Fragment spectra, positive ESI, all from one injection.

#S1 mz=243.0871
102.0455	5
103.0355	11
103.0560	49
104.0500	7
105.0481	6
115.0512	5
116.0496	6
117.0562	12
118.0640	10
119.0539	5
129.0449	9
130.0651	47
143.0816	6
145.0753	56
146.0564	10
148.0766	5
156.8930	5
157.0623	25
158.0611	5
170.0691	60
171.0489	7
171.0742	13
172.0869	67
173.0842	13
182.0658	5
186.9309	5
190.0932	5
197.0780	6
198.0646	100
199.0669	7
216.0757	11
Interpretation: Likely lumichrome, Cc1cc2nc3[nH]c(=O)[nH]c(=O)c3nc2cc1C (C12H10N4O2, [M+H]+). Class: Pteridines and derivatives. Confidence 0.89. It comes off at 231 s.
Fragment ions: 216.0757 = C11H10N3O2+ (HCN lost); 198.0646 = C11H8N3O+ (CH3NO lost); 172.0869 = C10H10N3+ (C2HNO2 lost); 157.0623 = C9H7N3+•; 145.0753 = C9H9N2+ (C3H2N2O2 lost); 130.0651 = C9H8N+; 129.0449 = C8H5N2+; 118.0640 = C8H8N+; 117.0562 = C8H7N+•; 116.0496 = C8H6N+; 104.0500 = C7H6N+
Structure candidates for C12H10N4O2 [M+H]+, most likely first: 89% lumichrome, Cc1cc2nc3[nH]c(=O)[nH]c(=O)c3nc2cc1C; 11% none of these

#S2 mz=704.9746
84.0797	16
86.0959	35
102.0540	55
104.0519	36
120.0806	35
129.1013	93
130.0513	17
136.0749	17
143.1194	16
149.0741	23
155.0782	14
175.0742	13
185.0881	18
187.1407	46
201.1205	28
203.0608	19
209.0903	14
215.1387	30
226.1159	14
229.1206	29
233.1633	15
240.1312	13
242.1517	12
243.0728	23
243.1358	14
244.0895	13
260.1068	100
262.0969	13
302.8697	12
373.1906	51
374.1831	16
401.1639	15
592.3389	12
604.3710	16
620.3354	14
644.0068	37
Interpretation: By mass alone: 120.0806 C8H10N+, 102.0540 C4H8NO2+, 86.0959 C5H12N+, 84.0797 C5H10N+. Commonly read as 120.0806 (phenylalanine immonium), 86.0959 (leucine or isoleucine immonium), 84.0797 (lysine or pipecolate immonium), though other structures fit. It comes off at 271 s.

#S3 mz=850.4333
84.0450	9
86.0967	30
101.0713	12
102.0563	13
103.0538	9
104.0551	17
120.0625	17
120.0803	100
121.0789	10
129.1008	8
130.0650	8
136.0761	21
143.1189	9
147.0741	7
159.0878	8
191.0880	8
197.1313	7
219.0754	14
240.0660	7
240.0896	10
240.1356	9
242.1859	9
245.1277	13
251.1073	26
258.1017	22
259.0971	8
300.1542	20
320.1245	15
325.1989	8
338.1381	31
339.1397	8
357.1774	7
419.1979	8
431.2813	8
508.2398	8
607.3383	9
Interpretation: By mass alone: 136.0761 C8H10NO+, 130.0650 C9H8N+, 120.0803 C8H10N+, 103.0538 C8H7+, 101.0713 C4H9N2O+, 86.0967 C5H12N+, 84.0450 C4H6NO+. Commonly read as 136.0761 (tyrosine immonium), 120.0803 (phenylalanine immonium), 86.0967 (leucine or isoleucine immonium), though other structures fit. It comes off at 311 s.

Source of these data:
Organism: Mus musculus
Instrument: maXis
Sample metadata: material: liver; treatment: antibiotics and bile acid gavage
Dataset: Antibiotic Mice Liver data
